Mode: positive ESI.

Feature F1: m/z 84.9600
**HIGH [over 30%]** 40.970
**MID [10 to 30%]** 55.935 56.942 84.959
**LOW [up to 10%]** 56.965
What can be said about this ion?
Likely inorganic or metal-containing ion. Estimated probability 0.80.

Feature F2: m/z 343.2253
**HIGH [over 30%]** 343.224 [C20H32NaO3+ (precursor)] 325.214 [C20H30NaO2+]
**MID [10 to 30%]** 92.999 69.069 [C5H9+] 105.033 [C7H5O+] 129.038 123.010 157.062 [C9H10NaO+] 99.043 [C5H7O2+] 95.085 [C7H11+] 201.167 325.254 135.116 [C10H15+]
**LOW [up to 10%]** 121.089 237.992 136.124 107.085 [C8H11+] 175.148 [C13H19+] 163.076 [C10H11O2+] 171.115 298.895 85.027 103.039 [C4H7O3+] 145.064 [C10H9O+] 326.167 220.208 79.054 [C6H7+] 55.055 [C4H7+]
What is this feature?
Ion formula probably C20H32NaO3+. Estimated probability 0.66.

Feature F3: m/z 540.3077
**HIGH [over 30%]** 104.107 [C5H14NO+] 481.233 [C23H39NaO7P+] 540.306 [C26H48NNaO7P+ (precursor)]
**MID [10 to 30%]** 86.096 [C5H12N+]
**LOW [up to 10%]** 482.236 146.981 [C2H5NaO4P+]
What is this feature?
Likely formula C26H48NO7P ([M+Na]+, ion C26H48NNaO7P+). Class: Glycerophospholipids. Estimated probability 0.99.

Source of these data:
Sample origin: Homo sapiens
Acquired on: 6545 Q-TOF LC/MS
Study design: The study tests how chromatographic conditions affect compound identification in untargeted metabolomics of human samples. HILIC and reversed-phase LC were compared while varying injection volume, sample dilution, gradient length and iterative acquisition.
Sample metadata: dose: 40 uL injection
Project: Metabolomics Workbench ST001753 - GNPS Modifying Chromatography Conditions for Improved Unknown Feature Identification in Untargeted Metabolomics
Keywords: GNPS
